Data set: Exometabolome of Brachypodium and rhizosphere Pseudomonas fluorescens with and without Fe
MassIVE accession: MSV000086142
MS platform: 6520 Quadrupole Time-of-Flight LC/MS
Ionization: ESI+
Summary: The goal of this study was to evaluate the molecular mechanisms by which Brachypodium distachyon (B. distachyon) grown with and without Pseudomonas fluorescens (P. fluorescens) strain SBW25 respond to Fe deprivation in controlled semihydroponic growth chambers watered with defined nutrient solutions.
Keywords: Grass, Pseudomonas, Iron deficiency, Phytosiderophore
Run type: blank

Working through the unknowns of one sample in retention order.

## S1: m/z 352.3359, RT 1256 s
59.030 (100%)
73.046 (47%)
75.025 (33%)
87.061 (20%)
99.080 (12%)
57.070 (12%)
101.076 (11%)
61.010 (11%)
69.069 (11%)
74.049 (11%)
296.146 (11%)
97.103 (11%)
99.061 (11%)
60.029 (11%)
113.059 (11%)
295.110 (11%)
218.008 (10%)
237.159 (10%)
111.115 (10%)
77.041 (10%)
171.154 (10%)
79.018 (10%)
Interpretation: Fragments with one fitting formula: 99.080 C6H11O+, 69.069 C5H9+, 57.070 C4H9+. No confident formula. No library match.

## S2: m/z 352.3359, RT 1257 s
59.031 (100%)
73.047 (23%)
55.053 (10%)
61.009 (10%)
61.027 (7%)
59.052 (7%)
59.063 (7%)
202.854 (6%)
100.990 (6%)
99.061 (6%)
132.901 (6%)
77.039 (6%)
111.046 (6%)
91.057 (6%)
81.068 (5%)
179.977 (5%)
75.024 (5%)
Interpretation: Fragments with one fitting formula: 61.027 C2H5O2+, 55.053 C4H7+. No confident formula. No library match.

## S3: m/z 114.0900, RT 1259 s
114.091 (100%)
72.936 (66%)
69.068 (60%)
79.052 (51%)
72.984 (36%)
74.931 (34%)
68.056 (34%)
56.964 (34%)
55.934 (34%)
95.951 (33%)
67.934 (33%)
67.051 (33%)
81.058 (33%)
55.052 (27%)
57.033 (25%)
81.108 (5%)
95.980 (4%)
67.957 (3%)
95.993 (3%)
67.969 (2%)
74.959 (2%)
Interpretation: Mass differences fit H2O + NH3 to 79.052, CH3NO to 69.068. Ion formula probably C6H12NO+. Some main peaks are unassigned, so the spectrum may be mixed.

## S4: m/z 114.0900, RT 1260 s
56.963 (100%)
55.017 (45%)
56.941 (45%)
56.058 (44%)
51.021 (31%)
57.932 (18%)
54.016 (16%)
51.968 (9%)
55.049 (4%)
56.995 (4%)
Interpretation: Mass differences fit C3H9N to 55.017. Composition C6H12NO+; not identified further. This scan alone may not settle the call. Some main peaks are unassigned, so the spectrum may be mixed.

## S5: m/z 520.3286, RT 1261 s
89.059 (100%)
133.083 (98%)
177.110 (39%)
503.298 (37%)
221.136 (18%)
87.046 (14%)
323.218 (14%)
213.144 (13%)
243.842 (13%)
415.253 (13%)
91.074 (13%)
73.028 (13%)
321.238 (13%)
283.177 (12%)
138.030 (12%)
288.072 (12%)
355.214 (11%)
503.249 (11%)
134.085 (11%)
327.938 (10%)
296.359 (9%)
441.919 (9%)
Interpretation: Likely undecaethylene glycol, OCCOCCOCCOCCOCCOCCOCCOCCOCCOCCOCCO (C22H46O12, [M+NH4]+).

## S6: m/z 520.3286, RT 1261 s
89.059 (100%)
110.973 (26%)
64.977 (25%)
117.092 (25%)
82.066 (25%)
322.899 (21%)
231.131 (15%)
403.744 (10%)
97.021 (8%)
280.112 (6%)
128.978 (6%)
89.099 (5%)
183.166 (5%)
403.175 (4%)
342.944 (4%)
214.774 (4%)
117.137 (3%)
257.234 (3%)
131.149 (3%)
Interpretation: Likely undecaethylene glycol, OCCOCCOCCOCCOCCOCCOCCOCCOCCOCCOCCO (C22H46O12, [M+NH4]+).

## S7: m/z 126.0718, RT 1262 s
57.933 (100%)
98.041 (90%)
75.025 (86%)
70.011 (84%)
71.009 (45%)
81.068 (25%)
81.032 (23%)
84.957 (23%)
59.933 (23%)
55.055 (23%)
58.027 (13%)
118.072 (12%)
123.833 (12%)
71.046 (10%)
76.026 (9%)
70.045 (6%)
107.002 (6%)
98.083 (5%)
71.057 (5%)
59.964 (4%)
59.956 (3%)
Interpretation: Likely inorganic or metal-containing ion. This scan alone may not settle the call. Estimated probability 0.59.

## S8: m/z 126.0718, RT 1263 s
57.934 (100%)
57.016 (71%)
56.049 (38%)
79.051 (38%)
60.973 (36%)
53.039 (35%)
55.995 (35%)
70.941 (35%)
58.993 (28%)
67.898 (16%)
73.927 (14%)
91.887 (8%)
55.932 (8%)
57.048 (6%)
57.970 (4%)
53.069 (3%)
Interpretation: Likely inorganic or metal-containing ion. This scan alone may not settle the call. Estimated probability 0.58.

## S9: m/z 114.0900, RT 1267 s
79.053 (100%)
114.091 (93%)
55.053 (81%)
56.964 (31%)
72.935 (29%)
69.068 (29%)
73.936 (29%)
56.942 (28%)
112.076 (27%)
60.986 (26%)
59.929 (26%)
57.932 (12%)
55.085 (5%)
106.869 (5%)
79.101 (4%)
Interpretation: Mass differences fit H2O + NH3 to 79.053, CH3NO to 69.068. Composition C6H12NO+; not identified further.

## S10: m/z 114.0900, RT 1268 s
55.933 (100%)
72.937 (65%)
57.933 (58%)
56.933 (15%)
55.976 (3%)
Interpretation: Likely inorganic or metal-containing ion. Estimated probability 0.80.

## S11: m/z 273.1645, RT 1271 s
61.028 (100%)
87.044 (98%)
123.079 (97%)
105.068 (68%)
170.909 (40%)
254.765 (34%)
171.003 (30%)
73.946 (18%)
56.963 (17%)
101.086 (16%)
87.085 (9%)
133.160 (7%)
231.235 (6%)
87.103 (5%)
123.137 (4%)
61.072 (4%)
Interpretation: Fragments with one fitting formula: 87.044 C4H7O2+, 61.028 C2H5O2+. No confident formula. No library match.

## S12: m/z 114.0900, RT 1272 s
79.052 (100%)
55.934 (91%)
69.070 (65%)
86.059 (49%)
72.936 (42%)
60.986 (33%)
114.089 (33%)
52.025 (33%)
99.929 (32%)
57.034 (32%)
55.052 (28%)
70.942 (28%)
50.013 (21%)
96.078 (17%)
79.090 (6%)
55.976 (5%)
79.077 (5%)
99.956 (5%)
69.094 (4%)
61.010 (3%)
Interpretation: Mass differences fit C2H4 to 86.059, H2O + NH3 to 79.052, CH3NO to 69.070. Ion C6H12NO+, likely [M+H]+ of C6H11NO; structure open. Some main peaks are unassigned, so the spectrum may be mixed.

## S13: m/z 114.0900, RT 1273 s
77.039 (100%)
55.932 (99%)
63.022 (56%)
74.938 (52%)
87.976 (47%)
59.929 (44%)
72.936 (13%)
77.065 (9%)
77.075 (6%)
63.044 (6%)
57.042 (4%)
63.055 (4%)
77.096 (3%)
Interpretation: Ion formula probably C6H12NO+. This scan alone may not settle the call. Some main peaks are unassigned, so the spectrum may be mixed.

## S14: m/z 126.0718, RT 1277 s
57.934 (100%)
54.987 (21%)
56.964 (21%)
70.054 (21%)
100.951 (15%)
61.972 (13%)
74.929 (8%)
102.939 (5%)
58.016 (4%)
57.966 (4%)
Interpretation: Likely inorganic or metal-containing ion. This scan alone may not settle the call. Estimated probability 0.71.

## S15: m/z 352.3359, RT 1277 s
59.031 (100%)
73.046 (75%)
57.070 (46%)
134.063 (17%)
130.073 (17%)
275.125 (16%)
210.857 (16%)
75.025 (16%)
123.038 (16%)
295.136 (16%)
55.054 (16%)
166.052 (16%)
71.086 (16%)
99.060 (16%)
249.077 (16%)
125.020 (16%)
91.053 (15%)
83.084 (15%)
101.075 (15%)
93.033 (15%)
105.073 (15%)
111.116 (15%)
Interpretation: Fragments with one fitting formula: 91.053 C7H7+, 57.070 C4H9+, 55.054 C4H7+. No confident formula. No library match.
